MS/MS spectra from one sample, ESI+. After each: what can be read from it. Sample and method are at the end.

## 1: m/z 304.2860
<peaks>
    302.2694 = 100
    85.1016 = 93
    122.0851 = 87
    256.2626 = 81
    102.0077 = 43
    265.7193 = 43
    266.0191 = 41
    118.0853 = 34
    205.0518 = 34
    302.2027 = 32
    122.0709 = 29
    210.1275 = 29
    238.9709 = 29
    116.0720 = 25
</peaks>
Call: Fragments with one fitting formula: 85.1016 C6H13+. Retention time: 336 s.

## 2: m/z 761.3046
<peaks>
    299.1400 = 100 C17H19N2O3+
    475.1693 = 62
    300.1416 = 22
    476.1771 = 16 C20H30NO12+
    761.3060 = 10 C39H45N4O12+ precursor
    225.1032 = 5 C14H13N2O+
    241.1330 = 4
    271.1420 = 4
    287.1388 = 3
    240.1286 = 3
    475.1080 = 3
    253.1419 = 3
    585.2836 = 2
    321.9781 = 2
    463.1705 = 2
    758.5641 = 2
    158.8007 = 2
</peaks>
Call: Ion formula probably C39H45N4O12+. Retention time: 340 s.
Chance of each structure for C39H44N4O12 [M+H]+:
- Bilirubin glucuronide, C=CC1=C(C)C(=Cc2[nH]c(Cc3[nH]c(C=C4NC(=O)C(C)=C4C=C)c(C)c3CCC(=O)O)c(CCC(=O)OC3OC(C(=O)O)C(O)C(O)C3O)c2C)NC1=O, p=0.30
- mono(glucosyluronic acid)bilirubin, C=CC1=C(C)C(=Cc2[nH]c(Cc3[nH]c(C=C4NC(=O)C(C)=C4C=C)c(C)c3CCC(=O)OC3OC(C(=O)O)C(O)C(O)C3O)c(CCC(=O)O)c2C)NC1=O, p=0.12
- C=CC1=C(C)C(=Cc2[nH]c(Cc3[nH]c(C=C4NC(=O)C(C)=C4C=C)c(C)c3CCC(=O)O)c(CCC(=O)OC3C(O)OC(C(=O)O)C(O)C3O)c2C)NC1=O, p=0.08
- not listed, p=0.50

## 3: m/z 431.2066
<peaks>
    133.0657 = 100 C9H9O+
    297.1362 = 60
    429.2844 = 22
    134.0686 = 12
    279.1226 = 11 C15H19O5+
    129.0599 = 9
    147.0655 = 8 C6H11O4+
    135.0741 = 6
    111.0445 = 5 C6H7O2+
    297.0753 = 5
    413.3087 = 5
    324.9731 = 4
    370.0545 = 4
    242.9522 = 4
    406.1708 = 4
    290.0770 = 4
    418.0409 = 4
    280.1253 = 4
    130.0594 = 4
    189.0473 = 4
    302.9977 = 4
    323.0032 = 3
    123.0448 = 3
    167.0216 = 3
    220.9687 = 3
    260.9761 = 3
    429.3598 = 3
    297.0181 = 3
</peaks>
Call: Ion formula probably C22H32NaO7+. A better scan would help confirm this. Retention time: 342 s.

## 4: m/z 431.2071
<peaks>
    133.0650 = 100 C9H9O+
    297.1339 = 67 C15H21O6+
    134.0689 = 15
    429.2844 = 12
    151.0777 = 9
    111.0453 = 8
    279.1254 = 6
    261.1104 = 4
    298.1395 = 4
    129.0560 = 4
    297.0793 = 3
    78.0548 = 3
    233.0008 = 3
    366.0049 = 3
    300.3545 = 3
    343.1053 = 3
    359.9267 = 3
    145.0991 = 2
    147.0401 = 2
    147.0643 = 2
    194.9678 = 2
    381.9817 = 2
    124.0833 = 2
    226.1057 = 2
    342.0551 = 2
    355.1087 = 2
    85.0297 = 2
    364.9287 = 2
</peaks>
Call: Likely formula C24H30O7 ([M+H]+, ion C24H31O7+). Likely class: Benzene and substituted derivatives. A better scan would help confirm this. Retention time: 342 s.

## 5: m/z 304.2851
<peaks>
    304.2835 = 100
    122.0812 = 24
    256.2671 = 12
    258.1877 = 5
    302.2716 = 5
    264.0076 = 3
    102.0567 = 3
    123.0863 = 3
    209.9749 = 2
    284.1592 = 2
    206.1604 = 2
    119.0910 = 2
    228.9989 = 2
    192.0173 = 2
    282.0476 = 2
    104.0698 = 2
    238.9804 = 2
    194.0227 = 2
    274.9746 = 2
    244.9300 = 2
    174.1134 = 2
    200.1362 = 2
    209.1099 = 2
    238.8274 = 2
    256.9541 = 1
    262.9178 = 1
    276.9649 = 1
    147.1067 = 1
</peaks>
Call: Ion formula probably C17H38NO3+. Retention time: 343 s.

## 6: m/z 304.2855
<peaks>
    304.2854 = 100 C17H38NO3+ precursor
    122.0812 = 11 C4H12NO3+
    302.2661 = 3
    256.2607 = 2
    257.2685 = 1
    256.0085 = 1
    258.1936 = 1
    257.0098 = 1
    86.0627 = 1
    153.0904 = 1
    149.0818 = 1
    126.1173 = 1
    259.0866 = 1
    283.3409 = 1
    85.1017 = 1 C6H13+
    174.1323 = 1
    130.9988 = 1
    258.1641 = 1
    281.9603 = 1
    285.1674 = 1
    290.7846 = 1
    282.9001 = 1
    118.0485 = 1
    120.0647 = 1 C4H10NO3+
    238.9683 = 1
    244.9670 = 1
    158.9262 = 1
    185.0402 = 1
</peaks>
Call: Ion formula probably C17H38NO3+. Retention time: 344 s.

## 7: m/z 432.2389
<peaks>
    119.0849 = 100 C9H11+
    415.2123 = 70 C24H31O6+ (NH3 lost)
    135.0806 = 57 C9H11O+
    120.0887 = 18
    281.1406 = 18 C18H19NO2+•
    133.0639 = 17 C9H9O+
    107.0849 = 13 C8H11+
    136.0846 = 13
    147.0664 = 13
    111.0464 = 11
    416.2159 = 11
    415.2743 = 10
    151.0746 = 9 C9H11O2+
    134.0664 = 9
    379.1170 = 9
    320.9987 = 9
    418.2387 = 8
    226.0645 = 7
    259.1024 = 7
    279.1140 = 7
    298.1436 = 7 C18H20NO3+
    277.1031 = 7
    264.1280 = 7
    274.0665 = 7
    282.9079 = 7
    407.0989 = 7
    117.0649 = 6
    154.9974 = 6
</peaks>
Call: Ion formula probably C24H34NO6+. Retention time: 346 s.

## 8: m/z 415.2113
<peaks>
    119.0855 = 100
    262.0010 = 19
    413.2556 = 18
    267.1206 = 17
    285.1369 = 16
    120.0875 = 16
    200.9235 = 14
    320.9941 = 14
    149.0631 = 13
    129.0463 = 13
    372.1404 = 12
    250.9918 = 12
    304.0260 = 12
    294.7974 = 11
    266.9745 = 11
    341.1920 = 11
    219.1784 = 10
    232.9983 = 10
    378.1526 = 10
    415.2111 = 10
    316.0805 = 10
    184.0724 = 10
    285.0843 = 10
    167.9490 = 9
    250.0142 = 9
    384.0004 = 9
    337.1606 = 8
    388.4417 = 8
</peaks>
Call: Composition C24H31O6+; not identified further. A better scan would help confirm this. Some main peaks are unassigned, so the spectrum may be mixed. Retention time: 348 s.

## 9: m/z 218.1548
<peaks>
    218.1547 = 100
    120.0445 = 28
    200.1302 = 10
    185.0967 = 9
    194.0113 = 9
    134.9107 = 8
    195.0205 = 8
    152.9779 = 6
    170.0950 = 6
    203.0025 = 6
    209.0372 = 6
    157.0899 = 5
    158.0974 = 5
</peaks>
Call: Composition C14H20NO+; not identified further. A better scan would help confirm this. Retention time: 350 s.

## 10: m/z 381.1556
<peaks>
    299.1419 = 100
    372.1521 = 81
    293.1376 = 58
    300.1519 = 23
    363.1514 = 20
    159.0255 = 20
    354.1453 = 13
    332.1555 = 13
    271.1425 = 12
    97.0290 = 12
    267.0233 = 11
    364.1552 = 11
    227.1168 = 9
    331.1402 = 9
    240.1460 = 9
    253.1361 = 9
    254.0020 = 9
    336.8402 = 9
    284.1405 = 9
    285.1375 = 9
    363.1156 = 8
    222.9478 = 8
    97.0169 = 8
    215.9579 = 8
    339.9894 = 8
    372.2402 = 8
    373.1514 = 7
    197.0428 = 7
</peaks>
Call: Losses from the precursor: HCN to 354.1453. Fragments with one fitting formula: 97.0290 C5H5O2+. Retention time: 351 s.

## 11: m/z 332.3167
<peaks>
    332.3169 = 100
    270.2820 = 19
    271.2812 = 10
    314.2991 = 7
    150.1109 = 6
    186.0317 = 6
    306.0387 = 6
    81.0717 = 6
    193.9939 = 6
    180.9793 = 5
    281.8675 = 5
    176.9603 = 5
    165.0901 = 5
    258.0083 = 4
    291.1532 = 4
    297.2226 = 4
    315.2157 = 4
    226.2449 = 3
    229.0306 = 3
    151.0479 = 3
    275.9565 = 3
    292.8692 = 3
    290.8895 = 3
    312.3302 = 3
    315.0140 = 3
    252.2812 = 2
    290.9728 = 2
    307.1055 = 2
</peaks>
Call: Ion formula probably C19H42NO3+. A better scan would help confirm this. Retention time: 351 s.

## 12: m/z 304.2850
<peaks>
    304.2849 = 100 C17H38NO3+ precursor
    256.2642 = 22 C16H34NO+ (CH4O2 lost)
    122.0817 = 3 C4H12NO3+
    257.2677 = 2
    118.0853 = 2 C5H12NO2+
    286.2767 = 1
    302.2683 = 1
    88.0752 = 1
</peaks>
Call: [M+H]+ of C17H37NO3; a weak lead is N,N-bis(2-hydroxyethyl)tridecan-1-amine oxide, CCCCCCCCCCCCC[N+]([O-])(CCO)CCO or something close to it. Likely class: Organonitrogen compounds. Retention time: 352 s.
Chance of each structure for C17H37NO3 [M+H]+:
- N,N-bis(2-hydroxyethyl)tridecan-1-amine oxide, CCCCCCCCCCCCC[N+]([O-])(CCO)CCO, p=0.40
- not listed, p=0.60

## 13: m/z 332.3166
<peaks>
    332.3172 = 100 C19H42NO3+ precursor
    270.2786 = 32 C17H36NO+ (C2H6O2 lost)
    271.2846 = 8
    270.2241 = 3
    311.9003 = 3
    251.2565 = 3
    270.1355 = 3
    244.2496 = 3
    256.9484 = 3
    231.0981 = 3
    162.0987 = 2
    167.0210 = 2
    316.3129 = 2
    330.3385 = 2
    271.9509 = 2
    289.1259 = 2
    222.0995 = 2
    314.3003 = 2
    149.0592 = 2
    283.0105 = 2
    313.1921 = 2
    149.0081 = 2
    214.1852 = 2
    324.9973 = 2
    184.0744 = 1
    193.9180 = 1
    304.9500 = 1
    207.1194 = 1
</peaks>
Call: Ion formula probably C19H42NO3+. Retention time: 352 s.

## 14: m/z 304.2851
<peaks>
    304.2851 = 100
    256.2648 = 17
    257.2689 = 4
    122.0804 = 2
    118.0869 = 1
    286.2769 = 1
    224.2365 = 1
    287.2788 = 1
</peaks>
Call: Ion formula probably C17H38NO3+. A better scan would help confirm this. Retention time: 353 s.

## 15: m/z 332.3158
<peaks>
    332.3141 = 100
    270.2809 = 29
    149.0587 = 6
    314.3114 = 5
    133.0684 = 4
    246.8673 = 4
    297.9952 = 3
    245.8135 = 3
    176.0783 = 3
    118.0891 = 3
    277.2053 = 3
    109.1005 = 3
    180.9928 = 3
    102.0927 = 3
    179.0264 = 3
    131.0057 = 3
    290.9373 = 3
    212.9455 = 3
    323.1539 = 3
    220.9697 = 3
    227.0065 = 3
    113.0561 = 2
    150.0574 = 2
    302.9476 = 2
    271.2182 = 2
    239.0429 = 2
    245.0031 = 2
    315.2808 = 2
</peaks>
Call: Composition C19H42NO3+; not identified further. A better scan would help confirm this. Retention time: 353 s.

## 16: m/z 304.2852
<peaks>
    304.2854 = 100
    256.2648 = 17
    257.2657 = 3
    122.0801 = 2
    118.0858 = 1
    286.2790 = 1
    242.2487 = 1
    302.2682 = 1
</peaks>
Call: Ion formula probably C17H38NO3+. A better scan would help confirm this. Retention time: 354 s.

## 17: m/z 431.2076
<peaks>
    133.0643 = 100 C9H9O+
    297.1357 = 25
    134.0636 = 12
    279.1218 = 9 C15H19O5+
    298.1387 = 6
    181.8076 = 5
    411.2082 = 5
    152.9908 = 5
    119.0867 = 4
    232.9760 = 4
    371.1228 = 4
    409.0968 = 4
    314.9701 = 4
    380.4561 = 4
    258.1620 = 4
    348.9844 = 4
    257.1014 = 4
    83.0481 = 3
    151.0672 = 3
    186.0174 = 3
    252.1376 = 3
    296.9655 = 3
    229.9216 = 3
    247.0417 = 3
    341.0605 = 3
    387.2327 = 3
    228.9758 = 3
    369.3334 = 3
</peaks>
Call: Ion formula probably C24H31O7+. A better scan would help confirm this. Retention time: 356 s.

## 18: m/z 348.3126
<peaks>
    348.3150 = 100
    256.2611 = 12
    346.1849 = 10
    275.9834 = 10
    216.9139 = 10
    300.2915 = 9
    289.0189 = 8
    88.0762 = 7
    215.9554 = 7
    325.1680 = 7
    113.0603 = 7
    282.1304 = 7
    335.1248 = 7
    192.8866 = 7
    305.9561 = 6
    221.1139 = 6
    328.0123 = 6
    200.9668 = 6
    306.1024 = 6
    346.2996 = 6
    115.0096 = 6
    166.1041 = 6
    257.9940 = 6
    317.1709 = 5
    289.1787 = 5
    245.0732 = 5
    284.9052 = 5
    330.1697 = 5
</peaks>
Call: Fragments with one fitting formula: 113.0603 C6H9O2+, 88.0762 C4H10NO+. Retention time: 356 s.

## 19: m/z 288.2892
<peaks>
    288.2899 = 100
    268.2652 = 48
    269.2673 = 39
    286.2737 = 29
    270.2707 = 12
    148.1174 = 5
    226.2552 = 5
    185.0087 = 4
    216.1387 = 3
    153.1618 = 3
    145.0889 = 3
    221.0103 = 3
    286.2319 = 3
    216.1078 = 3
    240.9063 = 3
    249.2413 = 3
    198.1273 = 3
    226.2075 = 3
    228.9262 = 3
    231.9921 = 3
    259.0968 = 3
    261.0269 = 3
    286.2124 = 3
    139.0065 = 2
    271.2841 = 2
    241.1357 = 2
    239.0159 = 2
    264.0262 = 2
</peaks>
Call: Composition C17H38NO2+; not identified further. A better scan would help confirm this. Retention time: 357 s.

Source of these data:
Source: Mus musculus
Instrument: maXis
Treatment: poly I:C, Streptococcus
Material: fetal intestine
Data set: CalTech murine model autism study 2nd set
